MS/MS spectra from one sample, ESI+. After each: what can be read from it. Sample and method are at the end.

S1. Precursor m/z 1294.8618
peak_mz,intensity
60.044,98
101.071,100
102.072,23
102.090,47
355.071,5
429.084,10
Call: By mass alone: 101.071 C4H9N2O+, 60.044 C2H6NO+. Formula: undetermined. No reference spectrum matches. tR 11.0 min.

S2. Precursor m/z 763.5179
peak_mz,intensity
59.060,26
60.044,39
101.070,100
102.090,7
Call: By mass alone: 101.070 C4H9N2O+, 60.044 C2H6NO+, 59.060 C2H7N2+. Formula: undetermined. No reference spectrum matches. tR 11.1 min.

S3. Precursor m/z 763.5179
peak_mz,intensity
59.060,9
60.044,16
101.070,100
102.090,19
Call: By mass alone: 101.070 C4H9N2O+, 60.044 C2H6NO+, 59.060 C2H7N2+. Formula: undetermined. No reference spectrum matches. tR 11.1 min.

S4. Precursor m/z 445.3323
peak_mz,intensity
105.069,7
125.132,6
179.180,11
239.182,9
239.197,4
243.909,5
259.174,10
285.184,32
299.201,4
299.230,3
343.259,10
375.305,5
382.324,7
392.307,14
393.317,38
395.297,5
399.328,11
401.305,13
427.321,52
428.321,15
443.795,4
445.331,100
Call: Best ion formula, uncertain: C28H45O4+. This scan alone may not settle the call. tR 11.0 min.
Candidates for C28H44O4 [M+H]+, with the chance of each: 0.12 CC(C)C(C)C=CC(C)C1CCC2C3=CC(O)C45CC(O)CCC4(C)C3(CCC21C)OO5 | 0.88 other
Peak assignments: 445.331 = C28H45O4+ (precursor) | 427.321 = C28H43O3+ (H2O lost) | 401.305 = C26H41O3+ (C2H4O lost) | 392.307 = C28H40O+• | 299.201 = C20H27O2+ | 285.184 = C19H25O2+ | 179.180 = C13H23+ | 125.132 = C9H17+ | 105.069 = C8H9+

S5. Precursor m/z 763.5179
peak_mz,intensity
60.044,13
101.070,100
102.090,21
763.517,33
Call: By mass alone: 101.070 C4H9N2O+, 60.044 C2H6NO+. Formula: undetermined. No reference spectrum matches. tR 11.1 min.

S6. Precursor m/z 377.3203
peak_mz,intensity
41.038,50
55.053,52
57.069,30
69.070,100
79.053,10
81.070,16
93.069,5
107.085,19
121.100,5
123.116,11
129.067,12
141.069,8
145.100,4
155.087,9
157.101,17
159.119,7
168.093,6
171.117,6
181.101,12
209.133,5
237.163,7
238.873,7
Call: Ion formula C28H41+; adduct and structure open. Class: Steroids and steroid derivatives. This scan alone may not settle the call. tR 11.0 min.
Candidates for C28H44O2 [M+H-2H2O]+, with the chance of each: 0.18 5,6-Epoxyergosterol, CC(C)C(C)C=CC(C)C1CCC2C3=CC4OC45CC(O)CCC5(C)C3CCC21C | 0.13 1alpha-hydroxyvitamin D2, C=C1C(=CC=C2CCCC3(C)C2CCC3C(C)C=CC(C)C(C)C)CC(O)CC1O | 0.04 CC(C)C(C)C=CC(C)C1CC=C2C3=C(CCC21C)C1(C)CCC(O)CC1(O)CC3 (in silico) | 0.65 other
Peak assignments: 237.163 = C18H21+ | 209.133 = C16H17+ | 181.101 = C14H13+ | 171.117 = C13H15+ | 157.101 = C12H13+ | 145.100 = C11H13+ | 141.069 = C11H9+ | 123.116 = C9H15+ | 121.100 = C9H13+ | 107.085 = C8H11+ | 93.069 = C7H9+ | 81.070 = C6H9+ | 79.053 = C6H7+ | 69.070 = C5H9+ | 57.069 = C4H9+ | 55.053 = C4H7+ | 41.038 = C3H5+

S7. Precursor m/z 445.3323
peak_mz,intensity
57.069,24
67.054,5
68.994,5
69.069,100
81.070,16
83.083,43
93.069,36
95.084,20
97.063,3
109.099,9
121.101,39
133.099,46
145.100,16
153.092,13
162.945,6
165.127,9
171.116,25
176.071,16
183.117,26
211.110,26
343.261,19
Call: Best ion formula, uncertain: C28H45O4+. tR 11.0 min.
Candidates for C28H44O4 [M+H]+, with the chance of each: 0.14 CC(C)C(C)C=CC(C)C1CCC2C3=CC(O)C45CC(O)CCC4(C)C3(CCC21C)OO5 | 0.03 C=C(CCC(C)C1CCC2C3C(=O)C4OC45CC(O)CCC5(CO)C3CCC12C)C(C)C | 0.83 other
Peak assignments: 343.261 = C23H35O2+ | 211.110 = C15H15O+ | 183.117 = C14H15+ | 171.116 = C13H15+ | 165.127 = C11H17O+ | 145.100 = C11H13+ | 121.101 = C9H13+ | 95.084 = C7H11+ | 93.069 = C7H9+ | 81.070 = C6H9+ | 69.069 = C5H9+ | 67.054 = C5H7+ | 57.069 = C4H9+

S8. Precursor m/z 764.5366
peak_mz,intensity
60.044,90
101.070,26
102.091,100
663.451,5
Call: By mass alone: 101.070 C4H9N2O+, 60.044 C2H6NO+. Formula: undetermined. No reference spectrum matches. tR 11.1 min.

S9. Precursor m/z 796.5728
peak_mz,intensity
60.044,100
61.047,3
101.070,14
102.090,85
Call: By mass alone: 101.070 C4H9N2O+, 60.044 C2H6NO+. Formula: undetermined. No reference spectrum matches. tR 11.0 min.

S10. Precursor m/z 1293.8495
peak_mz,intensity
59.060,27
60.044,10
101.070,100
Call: By mass alone: 101.070 C4H9N2O+, 60.044 C2H6NO+, 59.060 C2H7N2+. Formula: undetermined. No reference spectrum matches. tR 11.0 min.

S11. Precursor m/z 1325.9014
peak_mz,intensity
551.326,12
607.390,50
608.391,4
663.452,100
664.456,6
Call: Ion formula C84H127O8P2+; adduct and structure open. This ion alone may not settle the call. Much of the strong signal is not assigned to this ion. tR 11.1 min.

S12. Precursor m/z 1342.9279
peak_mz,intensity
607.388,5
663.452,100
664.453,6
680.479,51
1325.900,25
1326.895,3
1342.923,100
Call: Ion formula C84H130NO8P2+; adduct and structure open. This ion alone may not settle the call. Much of the strong signal is not assigned to this ion. tR 11.1 min.

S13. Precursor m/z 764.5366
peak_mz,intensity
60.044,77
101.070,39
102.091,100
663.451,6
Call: By mass alone: 101.070 C4H9N2O+, 60.044 C2H6NO+. Formula: undetermined. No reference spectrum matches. tR 11.1 min.

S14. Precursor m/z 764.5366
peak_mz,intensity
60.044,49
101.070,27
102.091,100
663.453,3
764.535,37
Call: By mass alone: 101.070 C4H9N2O+, 60.044 C2H6NO+. Formula: undetermined. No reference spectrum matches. tR 11.1 min.

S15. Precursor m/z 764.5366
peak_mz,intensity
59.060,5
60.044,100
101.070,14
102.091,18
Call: By mass alone: 101.070 C4H9N2O+, 60.044 C2H6NO+. Formula: undetermined. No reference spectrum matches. tR 11.1 min.

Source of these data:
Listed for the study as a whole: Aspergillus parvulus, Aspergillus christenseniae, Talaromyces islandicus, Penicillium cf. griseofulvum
MS platform: 6545 Q-TOF LC/MS
Study: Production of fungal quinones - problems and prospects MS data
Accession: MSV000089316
